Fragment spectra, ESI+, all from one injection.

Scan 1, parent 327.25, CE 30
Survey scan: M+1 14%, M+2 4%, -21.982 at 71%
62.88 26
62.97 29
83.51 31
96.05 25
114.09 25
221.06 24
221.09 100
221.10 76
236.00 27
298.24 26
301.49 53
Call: Composition C17H36NaO4+; not identified further. Another ion of the same compound would help confirm this. RT 20.1 min.

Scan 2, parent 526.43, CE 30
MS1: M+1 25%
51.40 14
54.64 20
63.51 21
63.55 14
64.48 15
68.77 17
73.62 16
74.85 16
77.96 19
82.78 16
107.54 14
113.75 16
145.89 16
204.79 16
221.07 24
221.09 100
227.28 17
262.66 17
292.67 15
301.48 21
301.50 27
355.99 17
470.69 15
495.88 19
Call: Composition C27H60NO8+; not identified further. This scan alone may not settle the call. RT 20.1 min.

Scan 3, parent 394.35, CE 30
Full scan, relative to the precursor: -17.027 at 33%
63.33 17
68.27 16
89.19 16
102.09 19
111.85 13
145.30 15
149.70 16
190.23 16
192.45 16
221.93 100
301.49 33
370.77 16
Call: Composition C21H48NO5+; not identified further. This scan alone may not settle the call. RT 20.2 min.

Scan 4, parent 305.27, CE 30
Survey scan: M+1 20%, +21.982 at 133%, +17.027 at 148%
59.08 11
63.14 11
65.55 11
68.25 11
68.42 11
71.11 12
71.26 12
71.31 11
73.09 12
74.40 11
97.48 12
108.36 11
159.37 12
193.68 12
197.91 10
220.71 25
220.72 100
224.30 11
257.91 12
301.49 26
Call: Composition C17H37O4+; not identified further. This scan alone may not settle the call. RT 20.2 min.

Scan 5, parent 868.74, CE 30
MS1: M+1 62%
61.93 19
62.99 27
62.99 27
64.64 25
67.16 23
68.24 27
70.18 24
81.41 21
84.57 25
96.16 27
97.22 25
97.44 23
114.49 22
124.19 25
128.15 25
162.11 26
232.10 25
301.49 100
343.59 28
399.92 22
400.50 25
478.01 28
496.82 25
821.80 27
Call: Best ion formula, uncertain: C53H99NNaO6+. Another ion of the same compound would help confirm this. RT 20.2 min.

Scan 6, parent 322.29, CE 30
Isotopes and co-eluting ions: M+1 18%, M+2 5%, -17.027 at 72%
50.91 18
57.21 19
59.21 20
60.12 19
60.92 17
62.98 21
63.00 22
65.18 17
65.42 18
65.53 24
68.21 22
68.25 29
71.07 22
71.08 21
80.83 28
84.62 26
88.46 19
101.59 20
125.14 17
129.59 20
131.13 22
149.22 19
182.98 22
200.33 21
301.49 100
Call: Composition C17H40NO4+; not identified further. This scan alone may not settle the call. RT 20.2 min.

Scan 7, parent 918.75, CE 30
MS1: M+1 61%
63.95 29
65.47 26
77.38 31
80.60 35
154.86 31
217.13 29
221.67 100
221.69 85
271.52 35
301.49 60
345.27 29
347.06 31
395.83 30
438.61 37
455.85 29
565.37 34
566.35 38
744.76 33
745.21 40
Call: Best ion formula, uncertain: C57H101NNaO6+. Another ion of the same compound would help confirm this. RT 20.2 min.

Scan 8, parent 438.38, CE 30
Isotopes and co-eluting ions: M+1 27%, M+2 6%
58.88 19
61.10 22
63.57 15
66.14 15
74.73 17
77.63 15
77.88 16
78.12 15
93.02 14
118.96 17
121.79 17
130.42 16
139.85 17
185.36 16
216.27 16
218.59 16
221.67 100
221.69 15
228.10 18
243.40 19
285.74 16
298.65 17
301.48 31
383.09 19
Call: Composition C23H52NO6+; not identified further. This scan alone may not settle the call. RT 20.2 min.

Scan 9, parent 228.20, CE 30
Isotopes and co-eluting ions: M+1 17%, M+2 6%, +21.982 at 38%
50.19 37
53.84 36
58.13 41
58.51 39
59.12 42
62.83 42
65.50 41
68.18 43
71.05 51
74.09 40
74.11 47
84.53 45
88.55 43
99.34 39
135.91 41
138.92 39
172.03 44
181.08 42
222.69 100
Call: Composition C13H26NO2+; not identified further. This scan alone may not settle the call. RT 20.2 min.

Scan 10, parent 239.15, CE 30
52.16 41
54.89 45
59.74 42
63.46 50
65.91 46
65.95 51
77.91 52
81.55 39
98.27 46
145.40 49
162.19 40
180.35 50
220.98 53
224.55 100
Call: Composition C10H23O6+; not identified further. This scan alone may not settle the call. The spectrum may be mixed. RT 20.2 min.

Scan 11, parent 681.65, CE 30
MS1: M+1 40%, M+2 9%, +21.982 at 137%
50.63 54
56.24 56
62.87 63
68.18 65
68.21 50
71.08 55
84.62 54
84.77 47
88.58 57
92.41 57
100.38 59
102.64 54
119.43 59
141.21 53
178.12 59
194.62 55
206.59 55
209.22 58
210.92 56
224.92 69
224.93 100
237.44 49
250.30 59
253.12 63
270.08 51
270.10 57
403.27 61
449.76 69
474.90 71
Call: Composition C42H85N2O4+; not identified further. This scan alone may not settle the call. RT 20.2 min.

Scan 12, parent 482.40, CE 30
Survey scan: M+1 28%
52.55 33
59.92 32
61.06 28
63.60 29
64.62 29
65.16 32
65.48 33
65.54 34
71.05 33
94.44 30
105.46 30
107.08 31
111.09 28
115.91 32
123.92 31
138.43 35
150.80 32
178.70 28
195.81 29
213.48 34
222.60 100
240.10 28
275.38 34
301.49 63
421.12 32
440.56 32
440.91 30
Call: Composition C25H56NO7+; not identified further. This scan alone may not settle the call. RT 20.2 min.

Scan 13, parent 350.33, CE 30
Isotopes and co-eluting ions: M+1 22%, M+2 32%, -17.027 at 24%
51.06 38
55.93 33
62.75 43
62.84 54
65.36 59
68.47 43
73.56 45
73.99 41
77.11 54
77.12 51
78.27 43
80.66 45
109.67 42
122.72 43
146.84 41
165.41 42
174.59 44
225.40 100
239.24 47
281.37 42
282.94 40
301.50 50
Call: Best ion formula, uncertain: C19H44NO4+. This scan alone may not settle the call. RT 20.2 min.

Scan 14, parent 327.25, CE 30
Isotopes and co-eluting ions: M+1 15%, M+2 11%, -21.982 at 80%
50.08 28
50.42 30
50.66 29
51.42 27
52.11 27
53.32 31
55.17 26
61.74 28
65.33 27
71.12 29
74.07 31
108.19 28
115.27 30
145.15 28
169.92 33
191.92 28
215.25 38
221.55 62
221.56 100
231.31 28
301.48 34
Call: Composition C17H36NaO4+; not identified further. Another ion of the same compound would help confirm this. RT 20.2 min.

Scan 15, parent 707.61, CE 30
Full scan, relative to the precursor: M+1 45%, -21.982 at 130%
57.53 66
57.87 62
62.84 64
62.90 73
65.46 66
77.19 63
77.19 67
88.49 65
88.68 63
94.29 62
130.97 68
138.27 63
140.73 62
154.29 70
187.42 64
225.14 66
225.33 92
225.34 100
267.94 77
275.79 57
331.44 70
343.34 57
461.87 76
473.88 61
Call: Best ion formula, uncertain: C44H80N2NaO3+. Another ion of the same compound would help confirm this. RT 20.2 min.

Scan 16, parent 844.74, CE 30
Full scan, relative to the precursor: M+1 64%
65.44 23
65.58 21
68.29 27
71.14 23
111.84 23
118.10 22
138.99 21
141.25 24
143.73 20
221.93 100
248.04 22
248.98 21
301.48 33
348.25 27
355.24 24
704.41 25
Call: Composition C51H99NNaO6+; not identified further. Another ion of the same compound would help confirm this. RT 20.2 min.

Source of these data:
Acquired on: Thermo Q Exactive HF-X Orbitrap
Run type: pooled QC
Method: reversed phase C30, polarity switching
Run details: material: Blood (plasma); chromatography: Reversed phase; Thermo Accucore C30 (150 x 2.1 mm, 2.6 µm); sample source: Plasma VLDL Fraction; sec fraction: QC Pool
Dataset: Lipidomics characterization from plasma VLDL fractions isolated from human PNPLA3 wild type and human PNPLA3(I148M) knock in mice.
